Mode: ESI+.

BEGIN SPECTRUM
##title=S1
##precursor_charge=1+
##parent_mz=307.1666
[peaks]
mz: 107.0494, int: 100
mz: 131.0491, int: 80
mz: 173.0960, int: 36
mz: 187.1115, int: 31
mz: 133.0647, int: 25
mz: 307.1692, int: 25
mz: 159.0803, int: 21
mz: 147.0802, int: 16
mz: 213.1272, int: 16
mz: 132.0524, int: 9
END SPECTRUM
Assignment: Small ions: 107.0494 C7H7O+. Formula candidates: C14H28O5P+ 0.18. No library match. Elutes at 3.3 min.

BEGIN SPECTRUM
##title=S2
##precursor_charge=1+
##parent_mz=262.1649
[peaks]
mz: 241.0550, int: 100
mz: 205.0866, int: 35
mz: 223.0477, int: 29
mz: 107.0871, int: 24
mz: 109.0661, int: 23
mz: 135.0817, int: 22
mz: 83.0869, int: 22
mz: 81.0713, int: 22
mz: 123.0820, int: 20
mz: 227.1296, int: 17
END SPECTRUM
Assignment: Ion formula probably C12H24NO5+. Some main peaks are unassigned, so the spectrum may be mixed. Elutes at 2.4 min.

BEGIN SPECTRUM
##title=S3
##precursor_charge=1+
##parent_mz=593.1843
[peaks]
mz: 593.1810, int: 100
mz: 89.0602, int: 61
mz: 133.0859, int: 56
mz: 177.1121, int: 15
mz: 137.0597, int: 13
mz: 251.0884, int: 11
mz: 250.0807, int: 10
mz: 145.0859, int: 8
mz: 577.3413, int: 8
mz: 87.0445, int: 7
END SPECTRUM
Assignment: Small ions: 145.0859 C7H13O3+, 89.0602 C4H9O2+, 87.0445 C4H7O2+. No confident formula. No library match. Elutes at 2.3 min.

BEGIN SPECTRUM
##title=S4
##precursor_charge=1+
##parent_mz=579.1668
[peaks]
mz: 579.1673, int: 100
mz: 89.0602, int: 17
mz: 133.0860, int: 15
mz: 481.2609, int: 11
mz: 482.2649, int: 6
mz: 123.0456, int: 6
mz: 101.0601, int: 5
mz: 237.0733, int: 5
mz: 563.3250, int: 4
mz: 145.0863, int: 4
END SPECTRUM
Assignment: Likely formula C25H32O14 ([M+Na]+, ion C25H32NaO14+). Likely class: Tannins. This ion alone may not settle the call. Elutes at 2.2 min.
Peak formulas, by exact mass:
- 89.0602: C4H9O2+
- 101.0601: C5H9O2+
- 133.0860: C6H13O3+
- 145.0863: C7H13O3+
- 237.0733: C10H14NaO5+
- 579.1673: precursor

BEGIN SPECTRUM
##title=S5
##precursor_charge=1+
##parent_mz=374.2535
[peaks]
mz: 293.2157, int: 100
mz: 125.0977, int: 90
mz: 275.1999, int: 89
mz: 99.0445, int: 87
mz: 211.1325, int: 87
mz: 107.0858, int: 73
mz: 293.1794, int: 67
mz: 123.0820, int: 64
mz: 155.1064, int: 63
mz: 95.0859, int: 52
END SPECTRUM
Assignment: Composition C19H36NO6+; not identified further. Elutes at 3.1 min.

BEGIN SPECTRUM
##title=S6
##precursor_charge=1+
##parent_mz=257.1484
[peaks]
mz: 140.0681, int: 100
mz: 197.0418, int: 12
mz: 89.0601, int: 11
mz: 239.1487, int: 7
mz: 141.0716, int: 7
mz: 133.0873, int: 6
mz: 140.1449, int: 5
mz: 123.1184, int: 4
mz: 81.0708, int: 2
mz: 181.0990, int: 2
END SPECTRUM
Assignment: Ion formula probably C12H21N2O4+. A better scan would help confirm this. Some main peaks are unassigned, so the spectrum may be mixed. Elutes at 0.7 min.

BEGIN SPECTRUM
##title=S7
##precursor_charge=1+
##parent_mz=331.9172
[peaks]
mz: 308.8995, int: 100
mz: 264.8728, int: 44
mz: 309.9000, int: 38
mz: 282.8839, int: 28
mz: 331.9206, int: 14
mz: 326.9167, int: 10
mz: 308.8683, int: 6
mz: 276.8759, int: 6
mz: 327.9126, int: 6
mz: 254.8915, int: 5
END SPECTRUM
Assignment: Reads as inorganic or metal-containing ion. Elutes at 0.5 min.

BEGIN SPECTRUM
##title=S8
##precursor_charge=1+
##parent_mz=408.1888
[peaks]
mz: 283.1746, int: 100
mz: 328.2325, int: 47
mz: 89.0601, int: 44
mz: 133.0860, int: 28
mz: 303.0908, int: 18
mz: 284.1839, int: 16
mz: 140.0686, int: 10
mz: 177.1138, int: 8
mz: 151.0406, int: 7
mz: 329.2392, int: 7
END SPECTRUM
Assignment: Losses from the precursor: SO3 to 328.2325. Small ions: 133.0860 C6H13O3+, 89.0601 C4H9O2+. No confident formula. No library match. Elutes at 1.3 min.

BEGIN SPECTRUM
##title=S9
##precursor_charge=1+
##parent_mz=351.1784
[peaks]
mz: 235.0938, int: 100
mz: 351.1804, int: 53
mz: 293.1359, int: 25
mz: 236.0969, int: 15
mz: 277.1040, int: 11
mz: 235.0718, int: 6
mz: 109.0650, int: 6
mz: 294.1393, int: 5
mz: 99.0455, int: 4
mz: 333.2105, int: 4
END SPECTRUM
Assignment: Likely formula C17H28O6 ([M+Na]+, ion C17H28NaO6+). Elutes at 3.1 min.
Peak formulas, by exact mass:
- 109.0650: C7H9O+
- 235.0938: C11H16NaO4+
- 277.1040: C13H18NaO5+ (loss of C4H10O)
- 293.1359: C14H22NaO5+ (loss of C3H6O)
- 351.1804: precursor

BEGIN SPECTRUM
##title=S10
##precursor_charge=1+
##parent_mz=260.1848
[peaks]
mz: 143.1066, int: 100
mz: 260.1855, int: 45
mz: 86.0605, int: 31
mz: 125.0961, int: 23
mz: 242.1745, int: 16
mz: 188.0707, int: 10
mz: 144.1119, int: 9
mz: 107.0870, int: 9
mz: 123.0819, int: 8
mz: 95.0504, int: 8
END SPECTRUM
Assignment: Composition C13H26NO4+; not identified further. A better scan would help confirm this. Elutes at 1.6 min.
Peak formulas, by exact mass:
- 125.0961: C8H13O+
- 143.1066: C8H15O2+
- 242.1745: C13H24NO3+ (loss of H2O)
- 260.1855: precursor

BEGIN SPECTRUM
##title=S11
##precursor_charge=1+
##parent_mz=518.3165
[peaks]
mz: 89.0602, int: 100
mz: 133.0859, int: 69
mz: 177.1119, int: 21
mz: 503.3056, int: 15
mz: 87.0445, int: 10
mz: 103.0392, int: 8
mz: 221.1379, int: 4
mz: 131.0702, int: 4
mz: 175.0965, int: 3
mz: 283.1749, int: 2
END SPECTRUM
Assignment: Likely formula C22H44O12 ([M+NH4]+, ion C22H48NO12+). Elutes at 2.3 min.
Peak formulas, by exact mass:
- 87.0445: C4H7O2+
- 89.0602: C4H9O2+
- 103.0392: C4H7O3+
- 133.0859: C6H13O3+
- 177.1119: C8H17O4+
- 221.1379: C10H21O5+
Structure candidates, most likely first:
- COC(=O)CCOCCOCCOCCOCCOCCOCCOCCOCCOCCO as [M+NH4]+, p=23%
- NOCCOCCOCCOCCOCCOCCOCCOCCOCCOCCOCCO as [M+H]+, p=22%
- not listed, p=55%

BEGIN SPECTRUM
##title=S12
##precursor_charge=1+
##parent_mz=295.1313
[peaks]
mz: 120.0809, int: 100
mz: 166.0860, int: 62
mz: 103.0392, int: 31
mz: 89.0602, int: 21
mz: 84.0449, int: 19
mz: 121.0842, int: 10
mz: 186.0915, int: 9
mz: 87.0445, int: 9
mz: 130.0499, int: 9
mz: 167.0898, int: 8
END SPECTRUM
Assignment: Small ions: 130.0499 C5H8NO3+, 120.0809 C8H10N+, 103.0392 C4H7O3+, 89.0602 C4H9O2+, 87.0445 C4H7O2+, 84.0449 C4H6NO+. Formula candidates: C11H23N2O5S+ 0.32. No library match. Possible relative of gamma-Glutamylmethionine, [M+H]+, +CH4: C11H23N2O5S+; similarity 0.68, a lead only. Elutes at 1.6 min.

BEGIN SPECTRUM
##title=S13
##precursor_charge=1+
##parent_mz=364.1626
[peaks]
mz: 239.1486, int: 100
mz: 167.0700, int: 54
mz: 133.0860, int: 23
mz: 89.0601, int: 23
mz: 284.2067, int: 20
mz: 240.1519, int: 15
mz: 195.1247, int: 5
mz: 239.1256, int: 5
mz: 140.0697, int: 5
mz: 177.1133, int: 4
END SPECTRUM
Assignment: Losses from the precursor: SO3 to 284.2067. Small ions: 133.0860 C6H13O3+, 89.0601 C4H9O2+. No confident formula. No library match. Elutes at 0.7 min.

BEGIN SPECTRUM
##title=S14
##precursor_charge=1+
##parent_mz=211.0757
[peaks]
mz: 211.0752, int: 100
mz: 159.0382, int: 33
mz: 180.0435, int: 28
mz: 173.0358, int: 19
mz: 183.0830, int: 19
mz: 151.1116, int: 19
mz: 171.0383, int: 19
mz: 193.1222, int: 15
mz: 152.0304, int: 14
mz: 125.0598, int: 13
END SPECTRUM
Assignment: Ion formula probably C14H11O2+. A better scan would help confirm this. Some main peaks are unassigned, so the spectrum may be mixed. Elutes at 2.4 min.

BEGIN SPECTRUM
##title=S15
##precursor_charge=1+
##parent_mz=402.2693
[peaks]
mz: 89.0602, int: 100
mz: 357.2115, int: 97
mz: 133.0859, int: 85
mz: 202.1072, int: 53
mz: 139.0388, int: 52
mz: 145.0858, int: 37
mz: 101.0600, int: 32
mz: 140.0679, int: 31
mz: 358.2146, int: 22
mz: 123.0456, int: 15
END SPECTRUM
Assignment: Ion formula probably C17H40NO9+. Elutes at 1.7 min.
Peak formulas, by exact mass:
- 89.0602: C4H9O2+
- 101.0600: C5H9O2+
- 133.0859: C6H13O3+
- 139.0388: C7H7O3+
- 145.0858: C7H13O3+
- 202.1072: C9H16NO4+
- 357.2115: C15H33O9+ (loss of C2H7N)

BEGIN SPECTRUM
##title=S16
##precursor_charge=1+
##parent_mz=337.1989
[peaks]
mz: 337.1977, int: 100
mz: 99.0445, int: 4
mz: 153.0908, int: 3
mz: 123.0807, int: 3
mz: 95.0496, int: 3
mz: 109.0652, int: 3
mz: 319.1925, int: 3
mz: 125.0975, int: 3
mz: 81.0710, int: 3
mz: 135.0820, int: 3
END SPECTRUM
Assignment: Small ions: 123.0807 C8H11O+, 109.0652 C7H9O+, 99.0445 C5H7O2+, 95.0496 C6H7O+. No confident formula. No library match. Elutes at 3.0 min.

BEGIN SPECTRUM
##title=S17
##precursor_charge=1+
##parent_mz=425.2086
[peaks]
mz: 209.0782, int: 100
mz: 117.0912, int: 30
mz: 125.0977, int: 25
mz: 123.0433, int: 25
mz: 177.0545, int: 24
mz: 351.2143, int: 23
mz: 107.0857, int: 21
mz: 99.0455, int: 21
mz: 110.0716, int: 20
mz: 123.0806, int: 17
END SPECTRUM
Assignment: Small ions: 123.0806 C8H11O+, 117.0912 C6H13O2+, 110.0716 C5H8N3+, 107.0857 C8H11+. No confident formula. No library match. Elutes at 3.5 min.

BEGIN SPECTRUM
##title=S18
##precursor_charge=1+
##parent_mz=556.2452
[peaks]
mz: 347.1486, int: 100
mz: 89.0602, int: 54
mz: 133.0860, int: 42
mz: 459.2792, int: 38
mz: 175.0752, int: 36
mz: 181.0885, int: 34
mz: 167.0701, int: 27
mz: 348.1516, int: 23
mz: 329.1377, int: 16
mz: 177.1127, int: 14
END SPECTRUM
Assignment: Small ions: 133.0860 C6H13O3+, 89.0602 C4H9O2+. No confident formula. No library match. Elutes at 2.1 min.

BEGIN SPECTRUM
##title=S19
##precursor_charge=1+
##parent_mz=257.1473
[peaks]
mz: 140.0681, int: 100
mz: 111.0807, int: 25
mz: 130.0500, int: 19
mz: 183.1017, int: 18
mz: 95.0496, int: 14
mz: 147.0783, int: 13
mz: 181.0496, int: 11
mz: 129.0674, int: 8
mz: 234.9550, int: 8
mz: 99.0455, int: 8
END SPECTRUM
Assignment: Composition C10H22N2NaO4+; not identified further. A better scan would help confirm this. Elutes at 1.5 min.
Peak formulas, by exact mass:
- 95.0496: C6H7O+
- 111.0807: C7H11O+
- 130.0500: C5H8NO3+
- 140.0681: C5H11NNaO2+
- 183.1017: C10H15O3+ (loss of H7N2NaO)

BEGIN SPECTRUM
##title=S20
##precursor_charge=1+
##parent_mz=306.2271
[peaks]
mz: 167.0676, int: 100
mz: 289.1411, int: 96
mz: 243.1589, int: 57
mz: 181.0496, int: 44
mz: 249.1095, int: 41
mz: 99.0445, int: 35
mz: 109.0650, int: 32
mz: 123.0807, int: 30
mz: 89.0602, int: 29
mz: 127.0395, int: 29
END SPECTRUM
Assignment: Ion formula probably C15H32NO5+. This ion alone may not settle the call. Elutes at 2.5 min.

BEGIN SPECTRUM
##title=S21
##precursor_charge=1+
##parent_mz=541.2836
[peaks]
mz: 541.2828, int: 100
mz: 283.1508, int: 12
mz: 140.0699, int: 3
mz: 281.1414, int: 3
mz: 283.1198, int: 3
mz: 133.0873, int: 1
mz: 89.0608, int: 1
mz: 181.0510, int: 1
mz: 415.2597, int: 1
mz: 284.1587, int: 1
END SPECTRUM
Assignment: Ion formula probably C22H46NaO13+. This ion alone may not settle the call. Elutes at 2.1 min.
Peak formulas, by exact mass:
- 89.0608: C4H9O2+
- 541.2828: precursor

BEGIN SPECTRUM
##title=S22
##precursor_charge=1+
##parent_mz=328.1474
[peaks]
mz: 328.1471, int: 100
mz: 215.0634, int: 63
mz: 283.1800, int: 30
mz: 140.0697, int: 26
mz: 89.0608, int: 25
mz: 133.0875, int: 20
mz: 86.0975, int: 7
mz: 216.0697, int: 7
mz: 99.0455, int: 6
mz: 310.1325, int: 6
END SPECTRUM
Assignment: Likely formula C12H23N3O6 ([M+Na]+, ion C12H23N3NaO6+). A better scan would help confirm this. Elutes at 0.8 min.
Peak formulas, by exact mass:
- 86.0975: C5H12N+
- 89.0608: C4H9O2+
- 215.0634: C6H12N2NaO5+
- 328.1471: precursor

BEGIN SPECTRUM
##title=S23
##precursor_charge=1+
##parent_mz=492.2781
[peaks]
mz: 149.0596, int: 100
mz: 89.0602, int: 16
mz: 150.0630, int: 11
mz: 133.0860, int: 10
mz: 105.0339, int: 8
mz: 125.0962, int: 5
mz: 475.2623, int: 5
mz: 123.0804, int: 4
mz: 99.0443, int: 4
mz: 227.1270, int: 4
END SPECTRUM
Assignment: [M+NH4]+ of C23H38O10, probably O=C(OCCOCCOCCOCCOCCOCCOCCOCCO)c1ccccc1. Likely class: Benzene and substituted derivatives. Elutes at 3.5 min.
Peak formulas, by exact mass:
- 89.0602: C4H9O2+ (piece *CCOCCO)
- 105.0339: C7H5O+ benzoyl
- 125.0962: C8H13O+
- 133.0860: C6H13O3+ (piece *CCOCCOCCO)
- 149.0596: C9H9O2+ (piece *CCOC(=O)c1ccccc1)
Structure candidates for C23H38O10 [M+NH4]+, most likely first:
- O=C(OCCOCCOCCOCCOCCOCCOCCOCCO)c1ccccc1, p=70%
- not listed, p=30%

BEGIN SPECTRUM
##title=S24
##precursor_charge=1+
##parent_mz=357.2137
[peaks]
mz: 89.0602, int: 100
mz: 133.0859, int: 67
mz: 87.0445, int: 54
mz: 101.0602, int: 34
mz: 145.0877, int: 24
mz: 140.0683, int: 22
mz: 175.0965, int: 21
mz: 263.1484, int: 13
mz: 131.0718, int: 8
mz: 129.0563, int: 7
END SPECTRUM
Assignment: Small ions: 133.0859 C6H13O3+, 101.0602 C5H9O2+, 89.0602 C4H9O2+, 87.0445 C4H7O2+. No confident formula. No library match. Elutes at 1.7 min.

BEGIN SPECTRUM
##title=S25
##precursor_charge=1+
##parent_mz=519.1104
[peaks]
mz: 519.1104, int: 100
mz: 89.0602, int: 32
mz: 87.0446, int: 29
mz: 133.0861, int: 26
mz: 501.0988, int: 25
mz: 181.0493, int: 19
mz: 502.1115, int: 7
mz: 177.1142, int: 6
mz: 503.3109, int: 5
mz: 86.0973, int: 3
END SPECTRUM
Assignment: [M+Na]+ of C22H24O13; a weak lead is COc1cc(C(=O)OCC2OC(Oc3cc(C(=O)O)ccc3O)C(O)C(O)C2O)cc(OC)c1O or something close to it. Likely class: Tannins. Elutes at 2.6 min.
Peak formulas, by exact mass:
- 87.0446: C4H7O2+
- 89.0602: C4H9O2+
- 133.0861: C6H13O3+
- 181.0493: C9H9O4+
- 501.0988: C22H22NaO12+ (loss of H2O)
- 519.1104: precursor
Structure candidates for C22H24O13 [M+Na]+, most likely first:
- COc1cc(C(=O)OCC2OC(Oc3ccc(O)c(C(=O)O)c3)C(O)C(O)C2O)cc(OC)c1O, p=30%
- COc1cc(C(=O)OCC2OC(Oc3cc(C(=O)O)ccc3O)C(O)C(O)C2O)cc(OC)c1O, p=7%
- not listed, p=63%

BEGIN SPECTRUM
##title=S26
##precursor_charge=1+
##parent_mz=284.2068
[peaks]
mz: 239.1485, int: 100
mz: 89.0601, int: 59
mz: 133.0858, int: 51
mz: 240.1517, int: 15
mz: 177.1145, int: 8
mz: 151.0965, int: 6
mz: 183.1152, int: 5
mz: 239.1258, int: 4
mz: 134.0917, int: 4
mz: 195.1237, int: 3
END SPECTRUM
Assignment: [M+NH4]+ of C12H26O6; best candidate, uncertain: 3,6,9,12,15-Pentaoxaheptadecan-1-ol, CCOCCOCCOCCOCCOCCO. Likely class: Organooxygen compounds. Elutes at 0.7 min.
Peak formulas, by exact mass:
- 89.0601: C4H9O2+
- 133.0858: C6H13O3+
- 151.0965: C6H15O4+
- 239.1485: C10H23O6+ (loss of C2H7N)
Structure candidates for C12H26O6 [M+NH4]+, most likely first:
- 3,6,9,12,15-Pentaoxaheptadecan-1-ol, CCOCCOCCOCCOCCOCCO, p=54%
- not listed, p=46%

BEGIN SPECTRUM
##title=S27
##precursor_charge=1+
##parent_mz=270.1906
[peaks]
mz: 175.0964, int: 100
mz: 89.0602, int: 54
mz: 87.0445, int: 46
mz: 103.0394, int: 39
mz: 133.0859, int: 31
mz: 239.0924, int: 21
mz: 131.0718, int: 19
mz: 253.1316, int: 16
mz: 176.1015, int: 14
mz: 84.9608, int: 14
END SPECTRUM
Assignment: Likely formula C11H24O6 ([M+NH4]+, ion C11H28NO6+). A better scan would help confirm this. Elutes at 0.8 min.
Peak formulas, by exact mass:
- 87.0445: C4H7O2+
- 89.0602: C4H9O2+
- 103.0394: C4H7O3+
- 133.0859: C6H13O3+
- 175.0964: C8H15O4+ (loss of C3H13NO2)

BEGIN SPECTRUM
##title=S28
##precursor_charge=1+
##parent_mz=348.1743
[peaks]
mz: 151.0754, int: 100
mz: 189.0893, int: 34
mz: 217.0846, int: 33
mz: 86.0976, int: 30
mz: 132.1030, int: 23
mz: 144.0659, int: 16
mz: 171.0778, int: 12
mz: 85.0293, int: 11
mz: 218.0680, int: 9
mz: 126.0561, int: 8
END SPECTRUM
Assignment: Small ions: 144.0659 C6H10NO3+. No confident formula. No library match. Elutes at 1.0 min.

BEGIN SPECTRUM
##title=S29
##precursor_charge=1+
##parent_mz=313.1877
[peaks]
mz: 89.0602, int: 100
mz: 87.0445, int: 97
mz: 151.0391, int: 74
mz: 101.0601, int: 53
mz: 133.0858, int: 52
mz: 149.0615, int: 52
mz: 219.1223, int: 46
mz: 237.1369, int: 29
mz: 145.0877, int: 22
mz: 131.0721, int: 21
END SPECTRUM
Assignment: Small ions: 101.0601 C5H9O2+, 89.0602 C4H9O2+, 87.0445 C4H7O2+. No confident formula. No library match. Elutes at 1.3 min.

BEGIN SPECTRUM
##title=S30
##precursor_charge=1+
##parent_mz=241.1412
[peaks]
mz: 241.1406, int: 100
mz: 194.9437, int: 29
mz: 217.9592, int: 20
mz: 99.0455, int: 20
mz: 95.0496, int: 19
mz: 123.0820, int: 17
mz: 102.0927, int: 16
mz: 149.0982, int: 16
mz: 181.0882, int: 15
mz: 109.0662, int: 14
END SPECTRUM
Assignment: No confident formula. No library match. Elutes at 1.5 min.

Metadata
Listed for the study as a whole: Homo sapiens, environmental samples
Acquired on: Orbitrap (Q-Exactive)
Preparation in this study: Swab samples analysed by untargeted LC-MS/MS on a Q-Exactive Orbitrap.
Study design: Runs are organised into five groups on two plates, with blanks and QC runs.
Material: swab
Accession: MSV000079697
